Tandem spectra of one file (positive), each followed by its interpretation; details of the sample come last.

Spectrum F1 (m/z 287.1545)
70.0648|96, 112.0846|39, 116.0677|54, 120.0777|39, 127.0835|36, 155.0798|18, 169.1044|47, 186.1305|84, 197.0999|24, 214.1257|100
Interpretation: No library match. No formula scored well. By mass alone: 70.0648 C4H8N+. Often a marker: 70.0648 (proline immonium); isomers are possible. Observed at 3.1 min.

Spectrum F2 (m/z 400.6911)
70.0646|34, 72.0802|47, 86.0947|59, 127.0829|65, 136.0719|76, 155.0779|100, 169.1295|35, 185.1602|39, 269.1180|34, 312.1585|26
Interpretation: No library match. No formula scored well. By mass alone: 72.0802 C4H10N+, 70.0646 C4H8N+. Often a marker: 70.0646 (proline immonium); isomers are possible. Observed at 3.2 min.

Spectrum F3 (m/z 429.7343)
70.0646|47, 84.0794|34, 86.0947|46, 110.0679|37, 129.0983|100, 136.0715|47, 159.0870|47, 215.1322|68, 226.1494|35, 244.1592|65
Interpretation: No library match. No formula scored well. By mass alone: 70.0646 C4H8N+. Often a marker: 70.0646 (proline immonium); isomers are possible. Observed at 3.2 min.

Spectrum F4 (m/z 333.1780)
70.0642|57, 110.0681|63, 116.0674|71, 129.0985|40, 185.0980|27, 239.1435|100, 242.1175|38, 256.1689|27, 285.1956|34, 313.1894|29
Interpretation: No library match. No formula scored well. Observed at 3.3 min.

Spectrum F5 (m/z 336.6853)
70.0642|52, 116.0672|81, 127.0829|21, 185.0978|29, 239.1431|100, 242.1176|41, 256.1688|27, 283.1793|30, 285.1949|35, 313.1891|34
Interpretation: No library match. No formula scored well. Observed at 3.3 min.

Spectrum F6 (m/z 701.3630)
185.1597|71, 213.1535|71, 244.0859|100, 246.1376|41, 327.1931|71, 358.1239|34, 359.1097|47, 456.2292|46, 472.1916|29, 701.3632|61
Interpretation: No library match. Ranked ion formulas (unconfirmed): C40H51FN4O4P+, score 0.23. Observed at 3.3 min.

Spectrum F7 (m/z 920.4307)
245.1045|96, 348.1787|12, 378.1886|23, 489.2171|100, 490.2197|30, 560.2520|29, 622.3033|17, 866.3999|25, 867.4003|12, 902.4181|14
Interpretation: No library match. No formula scored well. Neutral losses: H2O to 902.4181, 3 H2O to 866.3999. Observed at 3.6 min.

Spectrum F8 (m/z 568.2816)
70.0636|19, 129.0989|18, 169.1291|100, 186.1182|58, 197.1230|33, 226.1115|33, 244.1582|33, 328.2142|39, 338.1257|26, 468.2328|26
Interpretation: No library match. No formula scored well. Observed at 3.7 min.

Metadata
Source given for the study: food metagenome
MS platform: maXis
Preparation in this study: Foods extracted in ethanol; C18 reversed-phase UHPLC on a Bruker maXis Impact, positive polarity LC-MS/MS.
Material: food
Method: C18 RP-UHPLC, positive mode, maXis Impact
Extract: ethanol
Dose: 10x dilution
Study: FOOD Project - Plate 1
Keywords: Global FoodOmics, plate_1, simple and complex
Repository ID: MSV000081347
